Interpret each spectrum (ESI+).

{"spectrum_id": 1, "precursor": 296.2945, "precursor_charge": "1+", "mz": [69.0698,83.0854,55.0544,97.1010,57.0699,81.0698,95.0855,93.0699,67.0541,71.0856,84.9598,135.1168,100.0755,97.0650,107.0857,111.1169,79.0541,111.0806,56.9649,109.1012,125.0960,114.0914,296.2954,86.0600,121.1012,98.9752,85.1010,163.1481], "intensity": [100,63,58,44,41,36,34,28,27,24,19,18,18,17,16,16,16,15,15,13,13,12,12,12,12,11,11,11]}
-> A weak lead: FA 19:1 amide, C19H37NO, [M+H]+. It comes off at 10.9 min. Energy setting: 60.
Annotated peaks: 296.2954 = C19H38NO+ precursor; 135.1168 = C10H15+; 125.0960 = C8H13O+; 121.1012 = C9H13+; 114.0914 = C6H12NO+; 111.1169 = C8H15+; 111.0806 = C7H11O+; 109.1012 = C8H13+; 107.0857 = C8H11+; 100.0755 = C5H10NO+; 97.1010 = C7H13+; 97.0650 = C6H9O+; 95.0855 = C7H11+; 93.0699 = C7H9+; 86.0600 = C4H8NO+; 85.1010 = C6H13+; 83.0854 = C6H11+; 81.0698 = C6H9+; 79.0541 = C6H7+; 71.0856 = C5H11+; 69.0698 = C5H9+; 67.0541 = C5H7+; 57.0699 = C4H9+; 55.0544 = C4H7+

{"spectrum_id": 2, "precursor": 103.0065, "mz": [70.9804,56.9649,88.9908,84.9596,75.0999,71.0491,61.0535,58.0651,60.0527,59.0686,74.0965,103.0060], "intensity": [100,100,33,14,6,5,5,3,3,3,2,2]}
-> Reads as calcium adduct ion (CaC2H7O2+). It comes off at 11.0 min. Energy setting: 60.

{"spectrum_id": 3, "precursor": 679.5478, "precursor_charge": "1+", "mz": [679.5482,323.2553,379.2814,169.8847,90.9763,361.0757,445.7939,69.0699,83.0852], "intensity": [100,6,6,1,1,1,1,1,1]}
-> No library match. Ranked ion formulas (unconfirmed): C39H76NaO7+, score 0.43. Fragments with one fitting formula: 83.0852 C6H11+, 69.0699 C5H9+. It comes off at 11.2 min. Energy setting: 60.

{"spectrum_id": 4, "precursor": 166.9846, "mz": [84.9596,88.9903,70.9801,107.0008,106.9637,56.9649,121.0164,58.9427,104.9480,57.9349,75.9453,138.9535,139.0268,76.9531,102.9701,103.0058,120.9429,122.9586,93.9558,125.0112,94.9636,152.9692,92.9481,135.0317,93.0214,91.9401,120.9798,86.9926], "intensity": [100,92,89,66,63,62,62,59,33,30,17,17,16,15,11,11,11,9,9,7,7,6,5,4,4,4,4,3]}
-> Reads as inorganic or metal-containing ion. The spectrum may be mixed. It comes off at 11.2 min. Energy setting: 60.

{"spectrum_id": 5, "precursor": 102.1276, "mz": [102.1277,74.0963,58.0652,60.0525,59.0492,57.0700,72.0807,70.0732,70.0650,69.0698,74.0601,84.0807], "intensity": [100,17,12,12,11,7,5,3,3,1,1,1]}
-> [M+H]+ of C6H15N; best candidate, uncertain: Triethylamine, CCN(CC)CC. Likely class: Organonitrogen compounds. It comes off at 11.4 min. Energy setting: 60.
Chance of each structure for C6H15N [M+H]+: Triethylamine, CCN(CC)CC 0.62; none of these 0.38
Annotated peaks: 102.1277 = C6H16N+ precursor; 74.0963 = C4H12N+ (C2H4 lost); 72.0807 = C4H10N+ (C2H6 lost); 58.0652 = C3H8N+ (C3H8 lost); 57.0700 = C4H9+ (C2H7N lost)

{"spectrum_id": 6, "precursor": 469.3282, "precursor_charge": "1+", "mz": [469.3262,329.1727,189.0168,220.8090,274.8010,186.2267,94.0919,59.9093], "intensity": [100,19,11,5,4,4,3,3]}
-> Tentatively Didecyl phthalate, CCCCCCCCCCOC(=O)c1ccccc1C(=O)OCCCCCCCCCC or a related isomer (C28H46O4, [M+Na]+). It comes off at 11.5 min. Energy setting: 60.

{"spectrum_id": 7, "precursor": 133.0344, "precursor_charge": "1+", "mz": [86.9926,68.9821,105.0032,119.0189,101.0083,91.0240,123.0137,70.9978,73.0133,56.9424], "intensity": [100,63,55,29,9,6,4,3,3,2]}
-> Reads as magnesium adduct ion (MgC3H9O4+). It comes off at 11.8 min. Energy setting: 60.

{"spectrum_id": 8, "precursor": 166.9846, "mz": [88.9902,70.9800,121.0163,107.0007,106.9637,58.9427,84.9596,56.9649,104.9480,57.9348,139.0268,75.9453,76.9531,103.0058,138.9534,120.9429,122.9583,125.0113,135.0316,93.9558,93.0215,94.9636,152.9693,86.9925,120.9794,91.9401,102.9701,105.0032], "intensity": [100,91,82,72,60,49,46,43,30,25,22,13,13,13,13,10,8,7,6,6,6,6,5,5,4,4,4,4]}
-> Reads as inorganic or metal-containing ion. The spectrum may be mixed. It comes off at 12.2 min. Energy setting: 60.

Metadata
Acquired on: Thermo Q Exactive Orbitrap
Study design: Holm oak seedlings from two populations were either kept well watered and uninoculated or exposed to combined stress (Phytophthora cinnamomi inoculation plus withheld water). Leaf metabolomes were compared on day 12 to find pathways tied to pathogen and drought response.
Method: positive mode
Run type: pooled QC
This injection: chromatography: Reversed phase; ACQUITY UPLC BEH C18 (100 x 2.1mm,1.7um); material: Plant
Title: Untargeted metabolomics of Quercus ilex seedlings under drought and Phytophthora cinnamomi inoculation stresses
